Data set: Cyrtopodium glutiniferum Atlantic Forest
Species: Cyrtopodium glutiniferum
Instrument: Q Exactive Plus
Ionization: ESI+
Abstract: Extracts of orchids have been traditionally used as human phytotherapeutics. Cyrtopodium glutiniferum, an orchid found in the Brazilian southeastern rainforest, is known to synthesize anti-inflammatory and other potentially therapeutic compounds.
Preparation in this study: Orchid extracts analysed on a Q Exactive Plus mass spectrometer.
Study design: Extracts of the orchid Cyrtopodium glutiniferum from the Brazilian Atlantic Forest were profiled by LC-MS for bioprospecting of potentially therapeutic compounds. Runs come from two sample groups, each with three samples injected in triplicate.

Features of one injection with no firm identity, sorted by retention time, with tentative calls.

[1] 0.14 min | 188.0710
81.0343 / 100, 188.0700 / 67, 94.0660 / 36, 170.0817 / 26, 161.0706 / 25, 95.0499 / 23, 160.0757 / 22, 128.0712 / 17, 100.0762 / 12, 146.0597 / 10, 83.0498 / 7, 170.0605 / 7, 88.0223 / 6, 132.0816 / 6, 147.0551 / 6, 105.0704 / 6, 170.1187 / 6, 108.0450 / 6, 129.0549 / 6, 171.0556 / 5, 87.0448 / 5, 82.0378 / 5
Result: Precursor loses CO to 160.0757, C2H2O to 146.0597. Candidate ion formulas, none certain: C11H10NO2+ (59% of fragment height). Under C11H10NO2+: fragment formulas: 160.0757 C10H10NO+, 95.0499 C6H7O+, 81.0343 C5H5O+. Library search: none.

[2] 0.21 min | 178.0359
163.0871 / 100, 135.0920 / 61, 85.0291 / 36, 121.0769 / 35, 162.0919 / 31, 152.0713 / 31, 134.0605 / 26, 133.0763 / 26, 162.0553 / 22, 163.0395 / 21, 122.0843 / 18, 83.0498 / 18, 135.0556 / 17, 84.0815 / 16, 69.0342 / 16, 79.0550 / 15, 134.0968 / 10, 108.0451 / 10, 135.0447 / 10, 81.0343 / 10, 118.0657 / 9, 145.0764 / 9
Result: By mass alone: 108.0451 C6H6NO+. No confident formula. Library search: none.

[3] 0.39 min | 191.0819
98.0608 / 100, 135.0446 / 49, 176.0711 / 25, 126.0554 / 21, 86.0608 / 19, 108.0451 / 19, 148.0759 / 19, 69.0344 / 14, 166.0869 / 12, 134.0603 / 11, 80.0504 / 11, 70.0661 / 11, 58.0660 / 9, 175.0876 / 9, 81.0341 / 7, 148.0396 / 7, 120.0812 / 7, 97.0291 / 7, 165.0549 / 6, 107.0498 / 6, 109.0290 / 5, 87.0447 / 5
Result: Precursor loses HNCO to 148.0759. Fragments: 135.0446 C8H7O2+, 98.0608 C5H8NO+. Ion formula probably C10H11N2O2+.
